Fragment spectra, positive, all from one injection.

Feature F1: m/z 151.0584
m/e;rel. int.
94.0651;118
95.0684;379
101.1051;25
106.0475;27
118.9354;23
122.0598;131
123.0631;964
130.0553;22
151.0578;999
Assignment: Composition C8H8NO2+; not identified further. What was isolated is the M+1 isotope of that ion. RT = 1.5 min

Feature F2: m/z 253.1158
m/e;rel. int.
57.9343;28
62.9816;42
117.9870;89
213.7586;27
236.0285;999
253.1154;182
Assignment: Composition C10H18N2NaO4+; not identified further. Another ion of the same compound would help confirm this. Some main peaks are unassigned, so the spectrum may be mixed. RT = 1.6 min

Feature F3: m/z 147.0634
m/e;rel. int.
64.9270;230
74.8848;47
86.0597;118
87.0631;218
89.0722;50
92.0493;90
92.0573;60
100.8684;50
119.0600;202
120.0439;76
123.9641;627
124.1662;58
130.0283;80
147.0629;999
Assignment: Ion formula probably C9H8NO+. What was isolated is the M+1 isotope of that ion. RT = 1.6 min

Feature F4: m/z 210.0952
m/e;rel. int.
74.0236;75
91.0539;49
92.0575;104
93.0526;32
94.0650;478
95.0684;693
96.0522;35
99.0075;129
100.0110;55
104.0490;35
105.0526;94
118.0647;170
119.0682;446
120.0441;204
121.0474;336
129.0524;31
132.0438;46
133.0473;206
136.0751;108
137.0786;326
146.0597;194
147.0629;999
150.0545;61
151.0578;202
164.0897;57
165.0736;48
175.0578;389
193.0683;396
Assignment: Composition C10H13N2O3+; not identified further. What was isolated is the M+1 isotope of that ion. RT = 1.7 min

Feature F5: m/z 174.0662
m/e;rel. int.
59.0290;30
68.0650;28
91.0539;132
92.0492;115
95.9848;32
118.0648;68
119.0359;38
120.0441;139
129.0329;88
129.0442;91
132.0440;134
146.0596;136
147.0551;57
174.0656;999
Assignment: Ion C9H8N3O+, likely [M+H]+ of C9H7N3O; structure open. RT = 1.7 min.
Peak formulas, by exact mass: 174.0656 precursor | 147.0551 C8H7N2O+ loss of HCN | 132.0440 C8H6NO+ loss of CH2N2 | 129.0442 C8H5N2+ loss of CH3NO | 120.0441 C7H6NO+ loss of C2H2N2 | 119.0359 C7H5NO+• | 118.0648 C8H8N+ loss of CN2O | 92.0492 C6H6N+ loss of C3H2N2O | 91.0539 C7H7+ loss of C2HN3O

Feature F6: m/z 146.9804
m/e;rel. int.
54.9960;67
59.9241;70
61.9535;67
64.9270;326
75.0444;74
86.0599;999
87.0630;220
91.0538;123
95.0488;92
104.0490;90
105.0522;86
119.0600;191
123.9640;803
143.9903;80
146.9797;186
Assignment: Unassigned. RT = 1.7 min

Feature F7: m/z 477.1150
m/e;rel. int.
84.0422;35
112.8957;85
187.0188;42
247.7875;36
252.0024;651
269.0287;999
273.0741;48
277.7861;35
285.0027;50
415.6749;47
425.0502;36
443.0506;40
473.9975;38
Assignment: Ranked ion formulas (unconfirmed): C24H22NaO9+, score 0.13. RT = 1.7 min

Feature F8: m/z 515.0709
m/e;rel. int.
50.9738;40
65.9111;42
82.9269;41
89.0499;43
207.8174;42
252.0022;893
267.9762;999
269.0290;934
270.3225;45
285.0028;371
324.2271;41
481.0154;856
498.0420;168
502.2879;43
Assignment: Ranked ion formulas (unconfirmed): C26H20BrN4O3+, score 0.20. RT = 1.7 min

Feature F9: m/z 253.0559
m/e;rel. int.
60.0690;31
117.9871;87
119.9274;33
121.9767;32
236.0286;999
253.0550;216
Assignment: Losses from the precursor: NH3 to 236.0286. Ranked ion formulas (unconfirmed): C9H12ClF2N2O2+, score 0.88. If right, neutral C9H11ClF2N2O2, [M+H]+. If C9H12ClF2N2O2+: fragments: 236.0286 C9H9ClF2NO2+, 117.9871 CH3ClF2NO+. RT = 1.7 min

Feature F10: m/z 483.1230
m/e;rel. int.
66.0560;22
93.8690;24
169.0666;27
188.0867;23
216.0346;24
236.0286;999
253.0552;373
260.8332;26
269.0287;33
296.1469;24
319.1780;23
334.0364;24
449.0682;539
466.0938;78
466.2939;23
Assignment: Ranked ion formulas (unconfirmed): C16H27N4O9S2+, score 0.08. RT = 1.8 min

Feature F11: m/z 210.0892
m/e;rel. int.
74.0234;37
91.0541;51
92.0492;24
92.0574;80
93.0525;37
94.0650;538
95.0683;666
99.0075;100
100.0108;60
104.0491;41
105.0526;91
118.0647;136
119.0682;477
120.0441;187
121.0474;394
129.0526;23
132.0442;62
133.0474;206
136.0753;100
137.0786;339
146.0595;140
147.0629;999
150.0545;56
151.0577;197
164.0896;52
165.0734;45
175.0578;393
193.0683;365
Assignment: Fragments with one fitting formula: 136.0753 C8H10NO+, 120.0441 C7H6NO+, 118.0647 C8H8N+, 94.0650 C6H8N+, 91.0541 C7H7+. RT = 1.8 min

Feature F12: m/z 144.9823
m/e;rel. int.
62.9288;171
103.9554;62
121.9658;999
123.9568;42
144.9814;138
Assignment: Likely inorganic or metal-containing ion. RT = 1.8 min

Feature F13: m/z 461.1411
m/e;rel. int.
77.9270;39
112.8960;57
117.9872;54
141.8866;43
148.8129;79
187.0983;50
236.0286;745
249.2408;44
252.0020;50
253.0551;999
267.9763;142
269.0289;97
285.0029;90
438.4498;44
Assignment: Ion formula probably C22H26ClN4O3S+. RT = 1.8 min.
Peak formulas, by exact mass: 253.0551 C13H9N4S+ | 187.0983 C10H11N4+

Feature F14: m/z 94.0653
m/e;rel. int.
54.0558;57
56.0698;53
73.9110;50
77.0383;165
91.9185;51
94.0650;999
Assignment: Composition C6H8N+; not identified further. May be an in-source fragment. RT = 1.8 min

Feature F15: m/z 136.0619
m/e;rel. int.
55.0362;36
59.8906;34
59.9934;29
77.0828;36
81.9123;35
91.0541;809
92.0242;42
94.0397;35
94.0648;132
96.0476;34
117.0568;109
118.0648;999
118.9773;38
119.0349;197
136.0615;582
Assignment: Composition C5H6N5+; not identified further. Some main peaks are unassigned, so the spectrum may be mixed. RT = 1.8 min

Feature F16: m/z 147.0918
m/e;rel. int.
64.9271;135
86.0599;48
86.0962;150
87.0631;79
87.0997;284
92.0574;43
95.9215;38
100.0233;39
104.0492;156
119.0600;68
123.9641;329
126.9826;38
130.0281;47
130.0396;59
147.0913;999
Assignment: Ion formula probably C9H11N2+. Another ion of the same compound would help confirm this. RT = 1.9 min

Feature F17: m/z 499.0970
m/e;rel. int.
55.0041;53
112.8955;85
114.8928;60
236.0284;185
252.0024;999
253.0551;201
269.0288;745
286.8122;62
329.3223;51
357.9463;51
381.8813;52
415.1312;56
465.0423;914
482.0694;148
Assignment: Losses from the precursor: NH3 to 482.0694. Ranked ion formulas (unconfirmed): C25H21ClN4NaO2S+, score 0.13. RT = 2.0 min

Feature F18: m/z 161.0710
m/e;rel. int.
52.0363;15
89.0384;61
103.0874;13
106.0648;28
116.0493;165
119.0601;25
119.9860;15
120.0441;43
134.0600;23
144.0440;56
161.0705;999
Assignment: [M+H]+ of C9H8N2O; best candidate, uncertain: 2-amino-1H-quinolin-4-one, Nc1cc(=O)c2ccccc2[nH]1. RT = 2.1 min.
Possible structures for C9H8N2O [M+H]+ (probability): 2-amino-1H-quinolin-4-one, Nc1cc(=O)c2ccccc2[nH]1 (67%) | 4-amino-1H-quinolin-2-one, Nc1cc(=O)[nH]c2ccccc12 (6%) | 2-methylidene-1H-quinazolin-4-one, C=C1NC(=O)c2ccccc2N1 (3%) | something else (24%)
Peak formulas, by exact mass: 161.0705 precursor | 144.0440 C9H6NO+ loss of NH3 | 134.0600 C8H8NO+ loss of HCN | 120.0441 C7H6NO+ loss of C2H3N | 119.0601 C7H7N2+ loss of C2H2O | 116.0493 C8H6N+ loss of CH3NO | 106.0648 C7H8N+ loss of C2HNO | 89.0384 C7H5+ loss of C2H4N2O

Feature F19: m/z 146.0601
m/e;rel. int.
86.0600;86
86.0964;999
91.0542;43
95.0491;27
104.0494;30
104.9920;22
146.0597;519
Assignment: Composition C9H8NO+; not identified further. May be an in-source fragment. Some main peaks are unassigned, so the spectrum may be mixed. RT = 2.2 min

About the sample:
Instrument: Thermo Fusion
This injection: run type: standard; method: positive ion mode; material: metabolite standards
Dataset: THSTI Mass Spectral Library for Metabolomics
